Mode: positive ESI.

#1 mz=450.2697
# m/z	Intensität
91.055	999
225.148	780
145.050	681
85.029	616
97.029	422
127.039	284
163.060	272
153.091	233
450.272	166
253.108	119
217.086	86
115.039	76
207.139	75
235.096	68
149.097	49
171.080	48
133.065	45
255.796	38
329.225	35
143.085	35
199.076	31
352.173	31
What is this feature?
Likely formula C21H36O9 ([M+NH4]+, ion C21H40NO9+). A better scan would help confirm this. RT = 3.5 min.
Annotated peaks: m/z 85.029 C4H5O2+; m/z 91.055 C7H7+; m/z 97.029 C5H5O2+; m/z 115.039 C5H7O3+; m/z 127.039 C6H7O3+; m/z 133.065 C9H9O+; m/z 145.050 C6H9O4+; m/z 149.097 C10H13O+; m/z 153.091 C9H13O2+; m/z 163.060 C6H11O5+; m/z 171.080 C12H11O+; m/z 207.139 C13H19O2+; m/z 217.086 C13H13O3+; m/z 225.148 C13H21O3+; m/z 235.096 C13H15O4+; m/z 450.272 C21H40NO9+ precursor

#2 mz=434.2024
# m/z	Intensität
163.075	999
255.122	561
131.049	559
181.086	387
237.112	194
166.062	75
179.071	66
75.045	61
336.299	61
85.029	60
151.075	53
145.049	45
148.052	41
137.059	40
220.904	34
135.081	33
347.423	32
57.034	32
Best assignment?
[M+NH4]+ of C19H28O10; a weak lead is COc1cc(C=CCO)ccc1OC(CO)COC1OC(CO)C(O)C(O)C1O or something close to it. RT = 3.6 min.
Possible structures for C19H28O10 [M+NH4]+ (probability): COc1cc(C=CCO)ccc1OC(CO)COC1OC(CO)C(O)C(O)C1O: 0.28; COc1cc(C=CCOC(CO)COC2OC(CO)C(O)C(O)C2O)ccc1O: 0.13; something else: 0.59
Annotated peaks: m/z 75.045 C3H7O2+; m/z 85.029 C4H5O2+; m/z 131.049 C9H7O+; m/z 145.049 C6H9O4+; m/z 151.075 C9H11O2+; m/z 163.075 C10H11O2+; m/z 179.071 C10H11O3+; m/z 181.086 C10H13O3+; m/z 237.112 C13H17O4+; m/z 255.122 C13H19O5+

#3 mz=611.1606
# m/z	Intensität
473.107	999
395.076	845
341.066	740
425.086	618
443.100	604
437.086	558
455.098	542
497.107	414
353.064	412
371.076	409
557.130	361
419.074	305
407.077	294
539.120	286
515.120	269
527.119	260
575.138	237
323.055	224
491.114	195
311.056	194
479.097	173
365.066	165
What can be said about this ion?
Composition C27H31O16+; not identified further. RT = 3.6 min

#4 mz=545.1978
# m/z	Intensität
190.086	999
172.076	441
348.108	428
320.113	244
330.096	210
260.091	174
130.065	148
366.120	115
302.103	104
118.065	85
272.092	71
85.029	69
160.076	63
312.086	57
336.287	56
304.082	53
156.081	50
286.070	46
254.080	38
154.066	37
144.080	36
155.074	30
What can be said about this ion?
By mass alone: 156.081 C11H10N+, 130.065 C9H8N+, 118.065 C8H8N+. No formula scored well. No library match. RT = 3.6 min

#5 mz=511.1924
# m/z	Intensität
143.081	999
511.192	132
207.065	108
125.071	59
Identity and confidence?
Ion formula probably C23H31N2O11+. Another ion of the same compound would help confirm this. RT = 3.7 min.
Annotated peaks: m/z 125.071 C6H9N2O+; m/z 143.081 C6H11N2O2+; m/z 207.065 C11H11O4+; m/z 511.192 C23H31N2O11+ precursor

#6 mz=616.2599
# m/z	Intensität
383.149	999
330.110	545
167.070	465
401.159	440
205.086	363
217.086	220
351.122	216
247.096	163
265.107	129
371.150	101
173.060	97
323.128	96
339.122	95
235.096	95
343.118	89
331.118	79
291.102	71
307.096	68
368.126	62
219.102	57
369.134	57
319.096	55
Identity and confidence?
Likely formula C28H38O14 ([M+NH4]+, ion C28H42NO14+). Class: Lignan glycosides. RT = 3.7 min.
Annotated peaks: m/z 167.070 C9H11O3+; m/z 173.060 C11H9O2+; m/z 205.086 C12H13O3+; m/z 217.086 C13H13O3+; m/z 219.102 C13H15O3+; m/z 235.096 C13H15O4+; m/z 247.096 C14H15O4+; m/z 265.107 C14H17O5+; m/z 291.102 C19H15O3+; m/z 307.096 C19H15O4+; m/z 319.096 C20H15O4+; m/z 323.128 C20H19O4+; m/z 330.110 C18H18O6+•; m/z 331.118 C18H19O6+

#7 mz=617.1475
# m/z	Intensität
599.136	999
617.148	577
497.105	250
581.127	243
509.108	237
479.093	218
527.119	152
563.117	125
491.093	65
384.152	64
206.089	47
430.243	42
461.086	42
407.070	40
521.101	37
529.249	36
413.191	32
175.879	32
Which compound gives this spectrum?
Likely Vicenin 2, O=c1cc(-c2ccc(O)cc2)oc2c(C3OC(CO)C(O)C(O)C3O)c(O)c(C3OC(CO)C(O)C(O)C3O)c(O)c12 (C27H30O15, [M+Na]+). Class: Flavonoids. RT = 3.8 min.
Possible structures for C27H30O15 [M+Na]+ (probability): Vicenin 2, O=c1cc(-c2ccc(O)cc2)oc2c(C3OC(CO)C(O)C(O)C3O)c(O)c(C3OC(CO)C(O)C(O)C3O)c(O)c12: 0.82; O=c1c(-c2ccc(O)cc2)coc2c(C3OC(CO)C(O)C(O)C3O)c(O)c(C3OC(CO)C(O)C(O)C3O)c(O)c12: 0.04; something else: 0.14
Annotated peaks: m/z 497.105 C23H22NaO11+; m/z 509.108 C26H21O11+; m/z 527.119 C26H23O12+; m/z 599.136 C27H28NaO14+; m/z 617.148 C27H30NaO15+ precursor

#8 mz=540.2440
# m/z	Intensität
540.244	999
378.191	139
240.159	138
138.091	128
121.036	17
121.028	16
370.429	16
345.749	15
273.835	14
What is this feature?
Ion formula probably C26H38NO11+. RT = 3.8 min.
Annotated peaks: m/z 121.028 C7H5O2+; m/z 138.091 C8H12NO+; m/z 240.159 C13H22NO3+; m/z 378.191 C20H28NO6+; m/z 540.244 C26H38NO11+ precursor

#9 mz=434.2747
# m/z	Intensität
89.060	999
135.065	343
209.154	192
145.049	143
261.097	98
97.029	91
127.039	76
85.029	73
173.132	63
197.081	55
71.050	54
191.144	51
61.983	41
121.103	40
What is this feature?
Likely formula C21H36O8 ([M+NH4]+, ion C21H40NO8+). A better scan would help confirm this. RT = 3.9 min.
Annotated peaks: m/z 71.050 C4H7O+; m/z 85.029 C4H5O2+; m/z 89.060 C4H9O2+; m/z 97.029 C5H5O2+; m/z 127.039 C6H7O3+; m/z 135.065 C5H11O4+; m/z 145.049 C6H9O4+; m/z 173.132 C13H17+; m/z 191.144 C13H19O+; m/z 197.081 C10H13O4+; m/z 209.154 C13H21O2+; m/z 261.097 C11H17O7+

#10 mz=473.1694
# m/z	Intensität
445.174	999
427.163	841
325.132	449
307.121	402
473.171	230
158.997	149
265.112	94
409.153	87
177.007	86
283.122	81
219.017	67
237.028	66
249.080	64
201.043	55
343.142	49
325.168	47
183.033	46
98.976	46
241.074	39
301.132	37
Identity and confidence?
Reads as metal adduct ion. RT = 3.9 min

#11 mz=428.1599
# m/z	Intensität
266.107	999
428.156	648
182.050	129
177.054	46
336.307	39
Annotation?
Neutral losses: C6H10O5 to 266.107. No formula scored well. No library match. RT = 3.9 min

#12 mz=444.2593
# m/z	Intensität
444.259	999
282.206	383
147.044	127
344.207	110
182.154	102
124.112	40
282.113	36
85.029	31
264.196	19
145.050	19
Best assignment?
Composition C22H38NO8+; not identified further. A better scan would help confirm this. RT = 3.9 min.
Annotated peaks: m/z 85.029 C4H5O2+; m/z 124.112 C8H14N+; m/z 145.050 C6H9O4+; m/z 147.044 C9H7O2+; m/z 182.154 C11H20NO+; m/z 264.196 C16H26NO2+; m/z 282.206 C16H28NO3+; m/z 344.207 C17H30NO6+; m/z 444.259 C22H38NO8+ precursor

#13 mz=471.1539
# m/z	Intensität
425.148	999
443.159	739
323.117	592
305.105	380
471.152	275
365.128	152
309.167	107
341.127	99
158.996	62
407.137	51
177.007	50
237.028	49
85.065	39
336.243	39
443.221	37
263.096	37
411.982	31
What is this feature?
Neutral losses: CO to 443.159, CH2O2 to 425.148. No formula scored well. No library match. RT = 4.0 min

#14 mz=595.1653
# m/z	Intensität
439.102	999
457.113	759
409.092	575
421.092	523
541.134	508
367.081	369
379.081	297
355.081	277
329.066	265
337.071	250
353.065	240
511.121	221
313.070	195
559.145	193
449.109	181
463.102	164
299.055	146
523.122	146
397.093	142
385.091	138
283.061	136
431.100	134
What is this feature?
Composition C27H31O15+; not identified further. RT = 4.0 min.
Annotated peaks: m/z 283.061 C16H11O5+; m/z 299.055 C16H11O6+; m/z 313.070 C17H13O6+; m/z 329.066 C17H13O7+; m/z 337.071 C19H13O6+; m/z 355.081 C19H15O7+; m/z 367.081 C20H15O7+; m/z 385.091 C20H17O8+; m/z 449.109 C21H21O11+; m/z 457.113 C23H21O10+; m/z 463.102 C25H19O9+; m/z 541.134 C27H25O12+; m/z 559.145 C27H27O13+

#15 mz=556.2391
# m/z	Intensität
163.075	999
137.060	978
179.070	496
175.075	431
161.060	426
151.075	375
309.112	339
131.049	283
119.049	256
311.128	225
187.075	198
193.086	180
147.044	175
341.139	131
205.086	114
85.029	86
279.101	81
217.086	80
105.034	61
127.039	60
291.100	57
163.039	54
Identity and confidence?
[M+NH4]+ of C26H34O12; a weak lead is COc1cc(C(OC2OC(CO)C(O)C(O)C2O)C(CO)Oc2ccc(C=CCO)cc2OC)ccc1O or something close to it. RT = 4.1 min.
Possible structures for C26H34O12 [M+NH4]+ (probability): Citrusin A, COc1cc(C=CCO)ccc1OC(CO)C(O)c1ccc(OC2OC(CO)C(O)C(O)C2O)c(OC)c1: 0.30; COc1ccc(C(OC2OC(CO)C(O)C(O)C2O)C(CO)Oc2ccc(C=CCO)cc2OC)cc1O: 0.13; COc1cc(C(OC2OC(CO)C(O)C(O)C2O)C(CO)Oc2ccc(C=CCO)cc2OC)ccc1O: 0.11; COc1cc(C(O)C(CO)Oc2ccc(C=CCOC3OC(CO)C(O)C(O)C3O)cc2OC)ccc1O: 0.07; COc1cc(C(O)C(COC2OC(CO)C(O)C(O)C2O)Oc2ccc(C=CCO)cc2OC)ccc1O: 0.07; something else: 0.32
Annotated peaks: m/z 85.029 C4H5O2+; m/z 105.034 C7H5O+; m/z 119.049 C8H7O+; m/z 127.039 C6H7O3+; m/z 131.049 C9H7O+; m/z 137.060 C8H9O2+; m/z 147.044 C9H7O2+; m/z 151.075 C9H11O2+; m/z 161.060 C10H9O2+; m/z 163.039 C9H7O3+; m/z 163.075 C10H11O2+; m/z 175.075 C11H11O2+; m/z 179.070 C10H11O3+; m/z 187.075 C12H11O2+; m/z 193.086 C11H13O3+; m/z 205.086 C12H13O3+; m/z 217.086 C13H13O3+; m/z 279.101 C18H15O3+

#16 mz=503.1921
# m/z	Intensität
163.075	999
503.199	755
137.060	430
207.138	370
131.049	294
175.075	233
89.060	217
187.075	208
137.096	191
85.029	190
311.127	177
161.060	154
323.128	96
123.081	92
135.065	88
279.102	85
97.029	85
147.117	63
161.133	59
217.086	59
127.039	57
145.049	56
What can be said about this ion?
Candidate ion formulas, none certain: C26H31O10+ 0.54. Under C26H31O10+: main product ions: 323.128 C20H19O4+, 279.102 C18H15O3+, 217.086 C13H13O3+, 207.138 C13H19O2+, 187.075 C12H11O2+, 175.075 C11H11O2+, 163.075 C10H11O2+, 161.133 C12H17+, 161.060 C10H9O2+, 147.117 C11H15+, 145.049 C6H9O4+, 137.096 C9H13O+, 137.060 C8H9O2+, 135.065 C5H11O4+, 131.049 C9H7O+, 127.039 C6H7O3+, 123.081 C8H11O+, 97.029 C5H5O2+, 89.060 C4H9O2+, 85.029 C4H5O2+. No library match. RT = 4.1 min

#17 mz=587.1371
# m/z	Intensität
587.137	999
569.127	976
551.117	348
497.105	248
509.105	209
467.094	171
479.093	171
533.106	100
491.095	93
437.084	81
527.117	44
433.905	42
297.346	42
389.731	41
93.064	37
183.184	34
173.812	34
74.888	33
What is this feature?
[M+Na]+ of C26H28O14; best candidate, uncertain: Schaftoside, O=c1cc(-c2ccc(O)cc2)oc2c(C3OCC(O)C(O)C3O)c(O)c(C3OC(CO)C(O)C(O)C3O)c(O)c12. Class: Flavonoids. RT = 4.1 min.
Possible structures for C26H28O14 [M+Na]+ (probability): Schaftoside, O=c1cc(-c2ccc(O)cc2)oc2c(C3OCC(O)C(O)C3O)c(O)c(C3OC(CO)C(O)C(O)C3O)c(O)c12: 0.61; Isoschaftoside, O=c1cc(-c2ccc(O)cc2)oc2c(C3OC(CO)C(O)C(O)C3O)c(O)c(C3OCC(O)C(O)C3O)c(O)c12: 0.11; COc1ccc(-c2cc(=O)c3c(O)c(C4OCC(O)C(O)C4O)c(O)c(C4OCC(O)C(O)C4O)c3o2)cc1O: 0.03; something else: 0.25
Annotated peaks: m/z 437.084 C21H18NaO9+; m/z 467.094 C22H20NaO10+; m/z 497.105 C23H22NaO11+; m/z 509.105 C24H22NaO11+; m/z 527.117 C24H24NaO12+; m/z 569.127 C26H26NaO13+; m/z 587.137 C26H28NaO14+ precursor

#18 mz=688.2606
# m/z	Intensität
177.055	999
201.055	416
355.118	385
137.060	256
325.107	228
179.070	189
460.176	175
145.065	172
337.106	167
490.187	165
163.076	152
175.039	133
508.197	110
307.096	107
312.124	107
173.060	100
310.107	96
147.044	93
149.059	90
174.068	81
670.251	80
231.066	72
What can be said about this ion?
Ion formula probably C34H42NO14+. Another ion of the same compound would help confirm this. RT = 4.2 min.
Annotated peaks: m/z 137.060 C8H9O2+; m/z 145.065 C10H9O+; m/z 147.044 C9H7O2+; m/z 149.059 C9H9O2+; m/z 163.076 C10H11O2+; m/z 173.060 C11H9O2+; m/z 175.039 C10H7O3+; m/z 177.055 C10H9O3+; m/z 179.070 C10H11O3+; m/z 201.055 C12H9O3+; m/z 231.066 C13H11O4+; m/z 307.096 C19H15O4+; m/z 310.107 C18H16NO4+; m/z 312.124 C18H18NO4+; m/z 325.107 C19H17O5+; m/z 355.118 C20H19O6+; m/z 460.176 C27H26NO6+; m/z 490.187 C28H28NO7+; m/z 508.197 C28H30NO8+; m/z 670.251 C34H40NO13+

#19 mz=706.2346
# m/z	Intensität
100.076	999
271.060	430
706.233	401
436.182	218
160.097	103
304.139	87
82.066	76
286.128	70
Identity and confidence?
Candidate ion formulas, none certain: C33H40NO16+ 0.75. Under C33H40NO16+: peaks explained: 436.182 C18H30NO11+, 304.139 C13H22NO7+, 286.128 C13H20NO6+, 271.060 C15H11O5+, 160.097 C7H14NO3+. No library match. RT = 4.2 min

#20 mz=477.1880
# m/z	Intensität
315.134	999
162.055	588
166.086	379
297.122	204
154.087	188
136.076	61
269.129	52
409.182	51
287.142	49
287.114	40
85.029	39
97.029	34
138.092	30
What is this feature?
By mass alone: 154.087 C8H12NO2+, 136.076 C8H10NO+. No formula scored well. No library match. RT = 4.2 min

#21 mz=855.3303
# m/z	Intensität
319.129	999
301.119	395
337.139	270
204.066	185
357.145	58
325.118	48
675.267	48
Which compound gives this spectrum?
Likely formula C41H50N4O16 ([M+H]+, ion C41H51N4O16+). RT = 4.2 min.
Annotated peaks: m/z 204.066 C11H10NO3+; m/z 301.119 C16H17N2O4+; m/z 319.129 C16H19N2O5+; m/z 325.118 C18H17N2O4+; m/z 337.139 C16H21N2O6+; m/z 357.145 C19H21N2O5+; m/z 675.267 C35H39N4O10+

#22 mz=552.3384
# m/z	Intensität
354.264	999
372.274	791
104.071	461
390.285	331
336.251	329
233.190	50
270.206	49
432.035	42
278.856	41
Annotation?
Likely formula C26H49NO11 ([M+H]+, ion C26H50NO11+). Class: Fatty Acyls. RT = 4.3 min.
Annotated peaks: m/z 104.071 C4H10NO2+; m/z 233.190 C16H25O+; m/z 270.206 C15H28NO3+; m/z 354.264 C20H36NO4+; m/z 372.274 C20H38NO5+; m/z 390.285 C20H40NO6+

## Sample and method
Sample origin: Capsicum annuum
Mass spectrometer: Orbitrap Fusion
Sample: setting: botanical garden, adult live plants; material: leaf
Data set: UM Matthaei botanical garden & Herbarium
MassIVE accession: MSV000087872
